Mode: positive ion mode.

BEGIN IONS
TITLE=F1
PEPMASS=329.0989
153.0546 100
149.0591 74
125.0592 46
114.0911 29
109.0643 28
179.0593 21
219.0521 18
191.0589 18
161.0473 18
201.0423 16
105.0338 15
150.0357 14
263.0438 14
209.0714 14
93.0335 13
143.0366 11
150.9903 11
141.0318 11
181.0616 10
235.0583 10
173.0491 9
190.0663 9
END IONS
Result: Fragments with one fitting formula: 153.0546 C8H9O3+, 125.0592 C7H9O2+, 114.0911 C6H12NO+, 109.0643 C7H9O+, 93.0335 C6H5O+. RT = 1.0 min

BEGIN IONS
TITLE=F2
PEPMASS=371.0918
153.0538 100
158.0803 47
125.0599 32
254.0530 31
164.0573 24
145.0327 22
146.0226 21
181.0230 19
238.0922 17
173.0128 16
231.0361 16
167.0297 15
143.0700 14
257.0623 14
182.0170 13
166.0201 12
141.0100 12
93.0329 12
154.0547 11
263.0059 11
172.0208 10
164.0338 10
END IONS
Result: Fragments with one fitting formula: 143.0700 C7H11O3+, 125.0599 C7H9O2+. RT = 1.1 min

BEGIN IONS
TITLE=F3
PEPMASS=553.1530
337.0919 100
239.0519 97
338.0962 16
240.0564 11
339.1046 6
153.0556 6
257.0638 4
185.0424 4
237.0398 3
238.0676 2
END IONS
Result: Best ion formula, uncertain: C23H30NaO14+. RT = 1.2 min.
Peaks: 339.1046 = C14H20NaO8+; 337.0919 = C16H17O8+; 257.0638 = C11H13O7+; 239.0519 = C9H12NaO6+

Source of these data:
Source given for the study: food metagenome
Instrument: maXis
This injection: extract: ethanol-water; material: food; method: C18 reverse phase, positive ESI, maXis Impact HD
Dataset: GFOP - Food - Plate1-26;28
